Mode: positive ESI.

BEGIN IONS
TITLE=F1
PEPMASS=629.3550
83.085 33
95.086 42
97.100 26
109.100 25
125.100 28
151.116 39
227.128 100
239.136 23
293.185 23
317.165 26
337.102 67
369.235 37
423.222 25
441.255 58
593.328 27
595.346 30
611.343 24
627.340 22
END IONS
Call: Precursor loses H2O to 611.343. By mass alone: 109.100 C8H13+, 95.086 C7H11+, 83.085 C6H11+. Retention 4.8 min.

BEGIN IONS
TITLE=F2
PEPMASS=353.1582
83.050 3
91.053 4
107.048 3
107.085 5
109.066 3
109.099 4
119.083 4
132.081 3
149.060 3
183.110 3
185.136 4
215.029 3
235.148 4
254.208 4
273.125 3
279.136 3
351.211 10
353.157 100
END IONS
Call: By mass alone: 132.081 C9H10N+, 107.085 C8H11+. Retention 3.9 min.

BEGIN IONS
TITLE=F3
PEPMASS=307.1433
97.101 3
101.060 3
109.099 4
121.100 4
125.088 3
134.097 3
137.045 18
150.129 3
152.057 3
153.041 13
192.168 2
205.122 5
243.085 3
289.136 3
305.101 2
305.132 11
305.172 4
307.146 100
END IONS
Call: By mass alone: 134.097 C9H12N+, 97.101 C7H13+. Retention 3.0 min.

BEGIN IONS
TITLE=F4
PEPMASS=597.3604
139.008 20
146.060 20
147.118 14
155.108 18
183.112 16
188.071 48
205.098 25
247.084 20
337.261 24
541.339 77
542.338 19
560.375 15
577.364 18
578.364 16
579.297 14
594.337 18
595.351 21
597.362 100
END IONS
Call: By mass alone: 147.118 C11H15+. Retention 4.1 min.

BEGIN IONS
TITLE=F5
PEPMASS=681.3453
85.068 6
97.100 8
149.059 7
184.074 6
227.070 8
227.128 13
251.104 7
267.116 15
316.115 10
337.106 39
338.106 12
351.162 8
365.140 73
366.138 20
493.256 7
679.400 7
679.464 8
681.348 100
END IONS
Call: By mass alone: 97.100 C7H13+. Ranked ion formulas (unconfirmed): C33H54NaO13+ (85% of fragment height). Retention 4.5 min.

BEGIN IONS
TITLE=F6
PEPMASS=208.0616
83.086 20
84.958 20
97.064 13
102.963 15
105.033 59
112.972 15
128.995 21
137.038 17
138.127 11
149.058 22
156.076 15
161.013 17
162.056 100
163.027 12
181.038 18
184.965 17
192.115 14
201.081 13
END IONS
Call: Best ion formula, uncertain: C10H10NO4+. A better scan would help confirm this. Retention 2.3 min.

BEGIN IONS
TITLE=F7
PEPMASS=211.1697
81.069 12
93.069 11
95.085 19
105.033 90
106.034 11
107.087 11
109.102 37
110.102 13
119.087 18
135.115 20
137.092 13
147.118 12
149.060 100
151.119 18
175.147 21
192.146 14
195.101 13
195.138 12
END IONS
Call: Best ion formula, uncertain: C13H23O2+. Possibly formed in the source. Retention 2.9 min.

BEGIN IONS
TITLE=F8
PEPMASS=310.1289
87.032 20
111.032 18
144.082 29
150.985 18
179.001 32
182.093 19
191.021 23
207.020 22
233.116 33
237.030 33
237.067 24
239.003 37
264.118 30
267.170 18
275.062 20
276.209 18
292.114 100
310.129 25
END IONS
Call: Best ion formula, uncertain: C15H20NO6+. A better scan would help confirm this. Some main peaks are unassigned, so the spectrum may be mixed. Retention 1.5 min.

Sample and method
Organism: Homo sapiens
Instrument: maXis
Preparation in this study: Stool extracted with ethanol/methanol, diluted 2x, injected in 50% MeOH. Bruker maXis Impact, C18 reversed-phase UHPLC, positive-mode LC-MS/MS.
Clinical group: born by C-section
Treatment: antibiotic use within <1 month
Material: stool
Extract: 90% EtOH
Dataset: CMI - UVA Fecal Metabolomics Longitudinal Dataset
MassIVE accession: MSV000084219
